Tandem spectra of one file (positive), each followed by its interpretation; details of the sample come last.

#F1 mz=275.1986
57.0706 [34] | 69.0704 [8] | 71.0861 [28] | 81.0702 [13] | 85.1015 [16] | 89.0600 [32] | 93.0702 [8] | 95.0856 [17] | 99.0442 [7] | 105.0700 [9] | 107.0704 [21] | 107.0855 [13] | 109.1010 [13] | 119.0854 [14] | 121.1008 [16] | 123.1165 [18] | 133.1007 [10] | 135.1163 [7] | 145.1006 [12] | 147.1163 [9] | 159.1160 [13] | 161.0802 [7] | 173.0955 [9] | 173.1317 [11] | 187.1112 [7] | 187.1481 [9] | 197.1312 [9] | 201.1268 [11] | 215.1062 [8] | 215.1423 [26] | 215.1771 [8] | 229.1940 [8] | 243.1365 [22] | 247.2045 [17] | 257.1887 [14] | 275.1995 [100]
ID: Precursor loses H2O to 257.1887, CO to 247.2045, CH2O2 to 229.1940, C2H4O2 to 215.1771. Assigned ions: 215.1423 C13H20NaO+, 95.0856 C7H11+, 71.0861 C5H11+, 57.0706 C4H9+. Likely formula C16H28O2 ([M+Na]+, ion C16H28NaO2+). tR 726 s.

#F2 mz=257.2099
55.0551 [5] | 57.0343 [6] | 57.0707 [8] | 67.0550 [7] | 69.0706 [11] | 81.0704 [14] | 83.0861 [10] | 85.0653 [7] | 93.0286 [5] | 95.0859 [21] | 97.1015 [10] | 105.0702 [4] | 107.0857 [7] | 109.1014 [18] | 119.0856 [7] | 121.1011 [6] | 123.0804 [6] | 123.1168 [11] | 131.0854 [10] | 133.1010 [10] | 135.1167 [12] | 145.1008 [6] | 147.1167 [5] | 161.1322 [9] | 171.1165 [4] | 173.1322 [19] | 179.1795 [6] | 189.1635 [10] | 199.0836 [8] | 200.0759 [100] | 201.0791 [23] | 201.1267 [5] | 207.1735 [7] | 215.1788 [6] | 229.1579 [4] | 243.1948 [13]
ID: Low-mass fragments fit 109.1014 C8H13+, 97.1015 C7H13+, 95.0859 C7H11+, 81.0704 C6H9+, 69.0706 C5H9+. tR 728 s.

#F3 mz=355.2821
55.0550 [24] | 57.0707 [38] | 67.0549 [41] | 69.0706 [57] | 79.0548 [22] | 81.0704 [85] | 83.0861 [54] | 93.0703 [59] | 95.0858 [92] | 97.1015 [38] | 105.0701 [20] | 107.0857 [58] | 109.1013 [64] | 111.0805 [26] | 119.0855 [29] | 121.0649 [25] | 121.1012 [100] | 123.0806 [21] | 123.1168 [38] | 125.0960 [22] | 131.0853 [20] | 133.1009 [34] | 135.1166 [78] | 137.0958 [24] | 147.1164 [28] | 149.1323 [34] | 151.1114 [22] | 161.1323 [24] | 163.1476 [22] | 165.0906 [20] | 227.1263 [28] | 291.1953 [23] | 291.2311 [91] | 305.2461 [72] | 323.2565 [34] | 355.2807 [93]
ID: Precursor loses CH4O to 323.2565. Low-mass fragments fit 109.1013 C8H13+, 107.0857 C8H11+, 95.0858 C7H11+, 93.0703 C7H9+, 81.0704 C6H9+. tR 728 s.

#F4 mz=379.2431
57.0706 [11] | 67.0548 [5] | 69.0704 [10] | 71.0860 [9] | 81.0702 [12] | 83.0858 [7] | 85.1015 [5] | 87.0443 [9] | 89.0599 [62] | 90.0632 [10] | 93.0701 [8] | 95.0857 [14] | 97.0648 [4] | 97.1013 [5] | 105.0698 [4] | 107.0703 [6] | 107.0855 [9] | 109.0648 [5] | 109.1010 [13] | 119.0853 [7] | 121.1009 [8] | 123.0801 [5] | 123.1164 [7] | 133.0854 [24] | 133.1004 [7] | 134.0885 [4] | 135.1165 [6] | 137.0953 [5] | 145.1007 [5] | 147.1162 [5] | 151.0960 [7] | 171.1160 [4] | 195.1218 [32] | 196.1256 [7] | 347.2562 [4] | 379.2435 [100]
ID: Low-mass fragments fit 95.0857 C7H11+, 89.0599 C4H9O2+, 81.0702 C6H9+, 69.0704 C5H9+, 57.0706 C4H9+. Possible markers: 89.0599 (polyethylene glycol unit). tR 732 s.

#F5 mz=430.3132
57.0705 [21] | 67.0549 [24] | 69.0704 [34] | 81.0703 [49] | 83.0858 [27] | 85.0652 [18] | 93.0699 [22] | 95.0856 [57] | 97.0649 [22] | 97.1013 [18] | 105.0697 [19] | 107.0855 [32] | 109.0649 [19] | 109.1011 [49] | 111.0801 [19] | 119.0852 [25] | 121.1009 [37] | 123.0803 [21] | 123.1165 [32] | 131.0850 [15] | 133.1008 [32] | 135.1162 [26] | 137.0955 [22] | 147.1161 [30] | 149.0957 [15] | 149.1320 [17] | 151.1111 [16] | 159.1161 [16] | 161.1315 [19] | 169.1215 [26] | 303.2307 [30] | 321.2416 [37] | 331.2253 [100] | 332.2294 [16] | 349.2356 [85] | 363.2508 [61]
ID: Low-mass fragments fit 95.0856 C7H11+, 83.0858 C6H11+, 81.0703 C6H9+, 69.0704 C5H9+, 67.0549 C5H7+. tR 732 s.

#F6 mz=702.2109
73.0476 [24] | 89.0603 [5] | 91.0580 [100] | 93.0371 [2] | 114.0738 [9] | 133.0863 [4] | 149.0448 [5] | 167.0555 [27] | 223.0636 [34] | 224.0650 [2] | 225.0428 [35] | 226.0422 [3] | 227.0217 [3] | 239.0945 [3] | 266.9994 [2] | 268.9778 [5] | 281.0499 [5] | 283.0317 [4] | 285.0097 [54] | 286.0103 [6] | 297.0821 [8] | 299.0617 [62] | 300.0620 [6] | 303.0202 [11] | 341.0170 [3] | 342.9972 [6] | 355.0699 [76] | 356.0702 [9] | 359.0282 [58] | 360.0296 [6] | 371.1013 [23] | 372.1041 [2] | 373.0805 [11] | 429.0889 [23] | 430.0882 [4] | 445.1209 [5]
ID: Reads as siloxane background ion. tR 734 s.

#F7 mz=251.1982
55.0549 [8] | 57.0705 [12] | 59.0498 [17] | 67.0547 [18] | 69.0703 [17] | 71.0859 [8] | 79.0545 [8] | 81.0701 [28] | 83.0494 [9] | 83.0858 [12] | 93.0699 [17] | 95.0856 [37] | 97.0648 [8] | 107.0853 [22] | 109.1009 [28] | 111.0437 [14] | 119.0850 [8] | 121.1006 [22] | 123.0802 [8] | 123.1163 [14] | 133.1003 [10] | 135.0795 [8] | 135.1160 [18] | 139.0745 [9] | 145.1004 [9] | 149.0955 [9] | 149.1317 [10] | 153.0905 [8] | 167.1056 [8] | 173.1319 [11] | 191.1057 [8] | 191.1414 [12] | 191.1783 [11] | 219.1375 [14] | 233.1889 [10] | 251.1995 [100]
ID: Precursor loses H2O to 233.1889, C2H4O2 to 191.1783. Low-mass fragments fit 83.0858 C6H11+, 69.0703 C5H9+, 59.0498 C3H7O+, 57.0705 C4H9+, 55.0549 C4H7+. tR 736 s.

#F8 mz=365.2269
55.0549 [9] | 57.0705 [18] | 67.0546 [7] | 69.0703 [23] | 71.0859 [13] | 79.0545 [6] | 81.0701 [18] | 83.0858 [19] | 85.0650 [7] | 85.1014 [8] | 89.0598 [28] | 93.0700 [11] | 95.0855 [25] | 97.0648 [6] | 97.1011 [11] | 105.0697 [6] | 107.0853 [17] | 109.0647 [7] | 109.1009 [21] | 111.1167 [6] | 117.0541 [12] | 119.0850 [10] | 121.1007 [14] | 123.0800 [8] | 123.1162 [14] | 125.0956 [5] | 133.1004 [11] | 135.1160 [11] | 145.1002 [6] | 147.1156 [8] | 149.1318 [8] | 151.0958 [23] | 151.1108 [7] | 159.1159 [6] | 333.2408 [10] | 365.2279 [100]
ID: Low-mass fragments fit 95.0855 C7H11+, 89.0598 C4H9O2+, 83.0858 C6H11+, 81.0701 C6H9+, 69.0703 C5H9+. Possible markers: 89.0598 (polyethylene glycol unit). tR 736 s.

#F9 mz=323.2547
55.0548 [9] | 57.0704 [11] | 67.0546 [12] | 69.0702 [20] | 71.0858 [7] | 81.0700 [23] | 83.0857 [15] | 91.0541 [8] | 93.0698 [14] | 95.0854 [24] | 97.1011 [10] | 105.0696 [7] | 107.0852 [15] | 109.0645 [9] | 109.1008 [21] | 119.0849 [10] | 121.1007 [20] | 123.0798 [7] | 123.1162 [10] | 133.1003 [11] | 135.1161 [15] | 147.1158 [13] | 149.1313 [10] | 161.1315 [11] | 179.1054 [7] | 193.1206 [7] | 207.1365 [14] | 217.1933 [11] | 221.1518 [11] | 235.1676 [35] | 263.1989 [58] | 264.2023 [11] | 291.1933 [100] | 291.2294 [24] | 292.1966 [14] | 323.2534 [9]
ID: Precursor loses CH4O to 291.2294. Low-mass fragments fit 95.0854 C7H11+, 93.0698 C7H9+, 83.0857 C6H11+, 81.0700 C6H9+, 69.0702 C5H9+. tR 737 s.

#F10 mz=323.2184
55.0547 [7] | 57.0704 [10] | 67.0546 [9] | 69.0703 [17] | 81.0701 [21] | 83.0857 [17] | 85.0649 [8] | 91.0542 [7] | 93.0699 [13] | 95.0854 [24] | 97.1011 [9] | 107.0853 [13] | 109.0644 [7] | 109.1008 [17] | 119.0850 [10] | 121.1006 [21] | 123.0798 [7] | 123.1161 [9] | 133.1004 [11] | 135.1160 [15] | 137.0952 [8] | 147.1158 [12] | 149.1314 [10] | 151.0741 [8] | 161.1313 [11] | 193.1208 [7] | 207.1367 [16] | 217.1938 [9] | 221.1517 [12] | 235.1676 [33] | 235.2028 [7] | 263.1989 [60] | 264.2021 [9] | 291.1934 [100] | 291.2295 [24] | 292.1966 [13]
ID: Precursor loses CH4O to 291.1934, C2H4O2 to 263.1989. Low-mass fragments fit 93.0699 C7H9+, 83.0857 C6H11+, 81.0701 C6H9+, 69.0703 C5H9+, 57.0704 C4H9+. tR 737 s.

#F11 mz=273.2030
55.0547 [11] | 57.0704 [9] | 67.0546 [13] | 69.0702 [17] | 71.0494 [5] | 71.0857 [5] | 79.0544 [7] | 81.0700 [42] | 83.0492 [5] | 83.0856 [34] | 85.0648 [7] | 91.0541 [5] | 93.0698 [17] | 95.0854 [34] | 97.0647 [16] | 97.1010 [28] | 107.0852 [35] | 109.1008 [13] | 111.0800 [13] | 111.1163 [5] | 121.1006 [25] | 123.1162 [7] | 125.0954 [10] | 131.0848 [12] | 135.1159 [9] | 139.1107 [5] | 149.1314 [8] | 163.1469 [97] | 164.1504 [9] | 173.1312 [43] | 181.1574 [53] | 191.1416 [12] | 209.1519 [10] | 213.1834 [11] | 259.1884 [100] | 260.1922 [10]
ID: Precursor loses C2H4O2 to 213.1834. Low-mass fragments fit 71.0857 C5H11+, 69.0702 C5H9+, 67.0546 C5H7+, 57.0704 C4H9+, 55.0547 C4H7+. tR 738 s.

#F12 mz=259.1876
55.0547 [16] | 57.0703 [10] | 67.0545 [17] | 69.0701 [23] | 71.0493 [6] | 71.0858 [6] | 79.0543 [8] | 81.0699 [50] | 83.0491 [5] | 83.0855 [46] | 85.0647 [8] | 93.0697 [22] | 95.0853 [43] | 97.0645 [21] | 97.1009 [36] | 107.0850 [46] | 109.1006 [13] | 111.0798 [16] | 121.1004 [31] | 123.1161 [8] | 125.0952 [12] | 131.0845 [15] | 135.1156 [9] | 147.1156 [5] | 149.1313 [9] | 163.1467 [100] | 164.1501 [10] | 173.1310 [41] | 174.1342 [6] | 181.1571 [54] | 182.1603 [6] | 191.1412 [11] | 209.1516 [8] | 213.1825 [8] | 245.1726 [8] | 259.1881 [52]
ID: Low-mass fragments fit 57.0703 C4H9+, 55.0547 C4H7+. tR 739 s.

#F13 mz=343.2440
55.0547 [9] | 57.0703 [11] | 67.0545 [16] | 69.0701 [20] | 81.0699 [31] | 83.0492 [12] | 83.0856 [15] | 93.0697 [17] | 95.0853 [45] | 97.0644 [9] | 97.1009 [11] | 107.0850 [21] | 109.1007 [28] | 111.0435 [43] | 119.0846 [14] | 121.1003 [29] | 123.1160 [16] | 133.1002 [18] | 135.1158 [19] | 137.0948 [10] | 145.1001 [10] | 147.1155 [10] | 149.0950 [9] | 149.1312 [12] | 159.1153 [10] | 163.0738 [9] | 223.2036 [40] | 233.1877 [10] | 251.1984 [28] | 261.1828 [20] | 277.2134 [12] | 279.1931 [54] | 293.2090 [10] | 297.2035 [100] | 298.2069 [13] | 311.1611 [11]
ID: Precursor loses C2H6O to 297.2035. Low-mass fragments fit 83.0856 C6H11+, 81.0699 C6H9+, 69.0701 C5H9+, 67.0545 C5H7+, 57.0703 C4H9+. tR 740 s.

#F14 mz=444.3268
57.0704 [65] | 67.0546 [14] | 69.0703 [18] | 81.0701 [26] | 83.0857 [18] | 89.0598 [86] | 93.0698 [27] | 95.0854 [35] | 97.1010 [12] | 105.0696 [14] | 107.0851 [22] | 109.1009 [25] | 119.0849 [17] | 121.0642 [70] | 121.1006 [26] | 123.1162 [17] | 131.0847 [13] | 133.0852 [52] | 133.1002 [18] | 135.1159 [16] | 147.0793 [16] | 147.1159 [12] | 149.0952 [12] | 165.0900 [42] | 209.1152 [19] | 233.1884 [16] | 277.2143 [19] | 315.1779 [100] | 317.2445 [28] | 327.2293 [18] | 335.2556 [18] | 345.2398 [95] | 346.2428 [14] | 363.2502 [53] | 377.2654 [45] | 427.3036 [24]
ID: Precursor loses NH3 to 427.3036. Low-mass fragments fit 93.0698 C7H9+, 89.0598 C4H9O2+, 81.0701 C6H9+, 69.0703 C5H9+, 57.0704 C4H9+. Possible markers: 89.0598 (polyethylene glycol unit). tR 740 s.

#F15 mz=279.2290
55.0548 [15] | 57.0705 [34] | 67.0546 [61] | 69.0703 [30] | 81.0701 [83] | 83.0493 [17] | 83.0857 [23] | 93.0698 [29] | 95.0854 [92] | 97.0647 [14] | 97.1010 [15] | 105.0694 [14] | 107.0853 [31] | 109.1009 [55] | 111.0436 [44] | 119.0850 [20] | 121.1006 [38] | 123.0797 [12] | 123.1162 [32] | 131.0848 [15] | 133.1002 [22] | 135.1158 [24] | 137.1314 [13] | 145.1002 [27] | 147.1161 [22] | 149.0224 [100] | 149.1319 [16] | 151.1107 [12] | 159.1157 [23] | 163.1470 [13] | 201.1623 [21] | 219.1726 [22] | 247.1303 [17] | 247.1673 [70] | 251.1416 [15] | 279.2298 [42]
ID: Low-mass fragments fit 83.0857 C6H11+, 69.0703 C5H9+, 67.0546 C5H7+, 57.0705 C4H9+, 55.0548 C4H7+. tR 740 s.

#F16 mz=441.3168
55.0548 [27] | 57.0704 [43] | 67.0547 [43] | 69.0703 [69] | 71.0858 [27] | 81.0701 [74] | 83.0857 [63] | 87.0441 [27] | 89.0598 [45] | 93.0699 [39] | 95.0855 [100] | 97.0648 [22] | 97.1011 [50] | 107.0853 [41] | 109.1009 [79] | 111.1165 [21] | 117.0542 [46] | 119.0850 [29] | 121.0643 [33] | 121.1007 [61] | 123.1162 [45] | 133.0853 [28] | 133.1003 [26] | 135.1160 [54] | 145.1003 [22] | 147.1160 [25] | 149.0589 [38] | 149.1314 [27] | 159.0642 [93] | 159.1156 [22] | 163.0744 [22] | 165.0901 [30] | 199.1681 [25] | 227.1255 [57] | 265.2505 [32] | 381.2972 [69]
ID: Precursor loses C2H4O2 to 381.2972. Low-mass fragments fit 95.0855 C7H11+, 89.0598 C4H9O2+, 83.0857 C6H11+, 81.0701 C6H9+, 69.0703 C5H9+. Possible markers: 89.0598 (polyethylene glycol unit). tR 741 s.

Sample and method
Listed for the study as a whole: Synechococcus, environmental samples
Acquired on: Q Exactive
Material: marine DOM
Method: Pos mode, MS2
Dataset: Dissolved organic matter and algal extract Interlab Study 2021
Tags: Marine water, Phytoplankton
